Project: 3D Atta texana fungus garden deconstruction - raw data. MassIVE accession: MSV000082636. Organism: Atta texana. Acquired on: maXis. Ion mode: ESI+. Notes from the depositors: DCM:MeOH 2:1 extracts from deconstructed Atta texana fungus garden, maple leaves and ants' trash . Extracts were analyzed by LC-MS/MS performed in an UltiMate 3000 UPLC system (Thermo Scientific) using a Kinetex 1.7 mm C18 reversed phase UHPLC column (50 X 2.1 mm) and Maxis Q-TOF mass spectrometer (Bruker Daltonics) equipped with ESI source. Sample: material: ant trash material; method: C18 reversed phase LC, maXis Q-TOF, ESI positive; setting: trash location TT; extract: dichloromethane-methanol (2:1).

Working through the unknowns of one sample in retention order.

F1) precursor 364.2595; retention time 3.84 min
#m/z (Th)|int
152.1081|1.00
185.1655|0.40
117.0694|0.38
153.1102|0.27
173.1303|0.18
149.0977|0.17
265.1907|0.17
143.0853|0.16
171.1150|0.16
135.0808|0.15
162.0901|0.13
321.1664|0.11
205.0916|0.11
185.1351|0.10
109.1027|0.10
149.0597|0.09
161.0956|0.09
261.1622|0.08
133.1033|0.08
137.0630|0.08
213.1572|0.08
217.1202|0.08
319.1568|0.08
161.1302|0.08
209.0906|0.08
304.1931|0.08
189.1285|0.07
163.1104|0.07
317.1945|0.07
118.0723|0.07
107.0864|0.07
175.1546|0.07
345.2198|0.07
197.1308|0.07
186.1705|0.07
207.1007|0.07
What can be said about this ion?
Low-mass fragments fit 143.0853 C11H11+, 135.0808 C9H11O+, 117.0694 C9H9+. No confident formula. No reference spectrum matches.

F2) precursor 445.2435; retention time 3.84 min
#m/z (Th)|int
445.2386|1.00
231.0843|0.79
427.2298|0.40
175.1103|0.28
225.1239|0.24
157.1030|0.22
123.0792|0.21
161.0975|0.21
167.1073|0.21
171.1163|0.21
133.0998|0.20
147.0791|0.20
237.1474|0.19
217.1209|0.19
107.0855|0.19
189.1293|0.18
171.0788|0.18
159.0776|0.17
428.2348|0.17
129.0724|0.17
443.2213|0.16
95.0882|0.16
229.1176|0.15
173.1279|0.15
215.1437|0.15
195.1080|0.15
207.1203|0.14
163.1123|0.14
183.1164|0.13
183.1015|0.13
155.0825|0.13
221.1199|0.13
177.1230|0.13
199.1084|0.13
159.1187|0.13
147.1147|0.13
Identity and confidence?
Low-mass fragments fit 171.1163 C13H15+, 167.1073 C10H15O2+, 163.1123 C11H15O+, 107.0855 C8H11+. No confident formula. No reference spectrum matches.

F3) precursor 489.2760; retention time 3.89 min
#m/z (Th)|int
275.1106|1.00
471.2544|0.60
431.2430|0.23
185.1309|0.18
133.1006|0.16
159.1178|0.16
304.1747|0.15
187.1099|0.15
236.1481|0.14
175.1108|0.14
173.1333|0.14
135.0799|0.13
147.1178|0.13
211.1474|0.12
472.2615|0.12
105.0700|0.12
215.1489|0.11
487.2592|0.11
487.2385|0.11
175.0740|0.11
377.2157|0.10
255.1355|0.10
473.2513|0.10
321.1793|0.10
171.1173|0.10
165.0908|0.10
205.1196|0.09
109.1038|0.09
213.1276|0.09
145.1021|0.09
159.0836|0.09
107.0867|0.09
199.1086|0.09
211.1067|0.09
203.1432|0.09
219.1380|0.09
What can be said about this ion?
Low-mass fragments fit 171.1173 C13H15+, 133.1006 C10H13+, 105.0700 C8H9+. No confident formula. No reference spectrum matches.
